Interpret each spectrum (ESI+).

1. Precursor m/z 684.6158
66.2967[0.120]; 81.1069[0.106];
91.3741[0.223]; 104.5066[0.111];
411.3471[1.000] C25H47O4+; 551.5042[0.539] C35H67O4+
Which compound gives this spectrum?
Ion C41H82NO6+, likely [M+NH4]+ of C41H78O6; structure open. Class: Glycerolipids. (p = 0.81).

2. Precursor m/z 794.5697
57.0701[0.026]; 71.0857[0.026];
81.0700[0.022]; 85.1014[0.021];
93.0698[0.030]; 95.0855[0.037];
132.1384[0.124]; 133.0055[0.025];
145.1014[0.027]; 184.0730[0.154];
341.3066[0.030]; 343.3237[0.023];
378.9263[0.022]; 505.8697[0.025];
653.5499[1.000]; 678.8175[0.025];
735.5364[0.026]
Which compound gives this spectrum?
Composition C45H81NO8P+; not identified further.

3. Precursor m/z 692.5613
184.0735[1.000] C5H15NO4P+; 551.4927[0.025];
692.5527[0.036] precursor
What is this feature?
Probably PC O-30:0, C38H78NO7P, as [M+H]+. (p = 0.81).

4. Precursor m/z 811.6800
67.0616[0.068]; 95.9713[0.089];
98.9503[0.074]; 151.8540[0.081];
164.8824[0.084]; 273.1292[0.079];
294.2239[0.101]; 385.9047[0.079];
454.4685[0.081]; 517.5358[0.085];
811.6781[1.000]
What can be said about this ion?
Composition C50H92NaO6+; not identified further. Another ion of the same compound would help confirm this.

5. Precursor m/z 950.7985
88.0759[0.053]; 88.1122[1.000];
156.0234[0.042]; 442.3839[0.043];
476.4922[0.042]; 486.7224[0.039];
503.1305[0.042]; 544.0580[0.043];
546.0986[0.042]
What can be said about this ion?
By mass alone: 88.1122 C5H14N+, 88.0759 C4H10NO+.

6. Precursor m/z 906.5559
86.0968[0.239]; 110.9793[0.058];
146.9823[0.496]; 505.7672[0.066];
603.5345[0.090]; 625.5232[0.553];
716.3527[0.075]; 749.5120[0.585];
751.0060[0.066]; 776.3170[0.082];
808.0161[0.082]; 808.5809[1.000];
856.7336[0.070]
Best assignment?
Losses from the precursor: H3PO4 to 808.5809. By mass alone: 86.0968 C5H12N+.

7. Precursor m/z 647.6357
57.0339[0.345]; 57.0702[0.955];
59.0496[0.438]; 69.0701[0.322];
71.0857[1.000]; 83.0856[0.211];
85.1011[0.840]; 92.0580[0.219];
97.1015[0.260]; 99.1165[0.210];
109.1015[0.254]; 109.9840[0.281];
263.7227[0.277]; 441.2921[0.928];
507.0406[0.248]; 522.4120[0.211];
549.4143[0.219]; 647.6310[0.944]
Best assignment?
By mass alone: 109.1015 C8H13+, 99.1165 C7H15+, 97.1015 C7H13+, 85.1011 C6H13+, 83.0856 C6H11+, 71.0857 C5H11+, 69.0701 C5H9+, 59.0496 C3H7O+, 57.0702 C4H9+, 57.0339 C3H5O+.

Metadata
Organism or sample type: Homo sapiens
Acquired on: Thermo Q Exactive Orbitrap
Preparation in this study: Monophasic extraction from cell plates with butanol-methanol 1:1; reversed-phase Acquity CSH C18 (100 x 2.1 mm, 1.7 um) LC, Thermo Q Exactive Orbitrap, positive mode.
Material: prostate cancer cells
Extract: butanol-methanol 1:1
Strain: 22Rv1
Genotype: wild type control
Sample: condition: 22rv1_CTL
Title: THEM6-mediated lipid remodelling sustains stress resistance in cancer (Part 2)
